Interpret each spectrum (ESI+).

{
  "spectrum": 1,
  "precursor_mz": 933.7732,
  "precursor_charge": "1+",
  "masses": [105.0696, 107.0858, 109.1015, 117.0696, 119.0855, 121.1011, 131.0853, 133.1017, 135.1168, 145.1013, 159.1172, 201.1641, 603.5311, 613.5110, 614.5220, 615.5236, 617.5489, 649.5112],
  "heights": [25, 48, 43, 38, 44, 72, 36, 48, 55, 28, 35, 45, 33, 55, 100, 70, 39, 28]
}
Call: Best ion formula, uncertain: C60H102NO6+. What was isolated is the M+1 isotope of that ion. (p = 0.72). Retention time: 20.4 min. Collision energy 30.

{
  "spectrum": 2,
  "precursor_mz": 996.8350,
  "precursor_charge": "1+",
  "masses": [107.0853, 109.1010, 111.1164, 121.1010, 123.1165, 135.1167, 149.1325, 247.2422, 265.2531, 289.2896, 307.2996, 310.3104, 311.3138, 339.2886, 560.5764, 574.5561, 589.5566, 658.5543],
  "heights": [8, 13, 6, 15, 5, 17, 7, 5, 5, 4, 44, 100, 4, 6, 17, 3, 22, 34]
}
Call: Tentatively CCCCCCC=CCCCCCCCC(=O)OC(COCCCCCCCCCCC=CCCCCCCCC)COP(=O)(O)OCCNC(=O)CCCCCCCCCCCCCCCCC or a related isomer (C59H114NO8P, [M+H]+). (p = 0.51). Retention time: 20.4 min. Collision energy 30.
Fragment ions: 107.0853 C8H11+; 109.1010 C8H13+; 111.1164 C8H15+; 121.1010 C9H13+; 123.1165 C9H15+; 135.1167 C10H15+; 149.1325 C11H17+; 247.2422 C18H31+; 265.2531 C18H33O+; 307.2996 C21H39O+; 310.3104 C20H40NO+; 339.2886 C21H39O3+; 560.5764 C38H74NO+

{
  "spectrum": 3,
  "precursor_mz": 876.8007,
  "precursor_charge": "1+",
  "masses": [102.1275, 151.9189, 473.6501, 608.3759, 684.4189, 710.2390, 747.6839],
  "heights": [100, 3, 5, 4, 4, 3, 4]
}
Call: Best ion formula, uncertain: C55H106NO6+. (p = 0.80). Retention time: 20.4 min. Collision energy 30.

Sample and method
Species: Caenorhabditis elegans
Mass spectrometer: Thermo Orbitrap ID-X Tribrid
Study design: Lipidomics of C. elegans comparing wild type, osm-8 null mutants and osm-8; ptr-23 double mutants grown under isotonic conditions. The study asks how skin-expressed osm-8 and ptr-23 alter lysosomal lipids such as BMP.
Method: positive mode lipidomics, C18
Material: whole worms (day 1 adults)
Time: day 1 adult
Genotype: osm-8(dr170) mutant
Medium: NGM plates with OP50, 51 mM NaCl
Dataset: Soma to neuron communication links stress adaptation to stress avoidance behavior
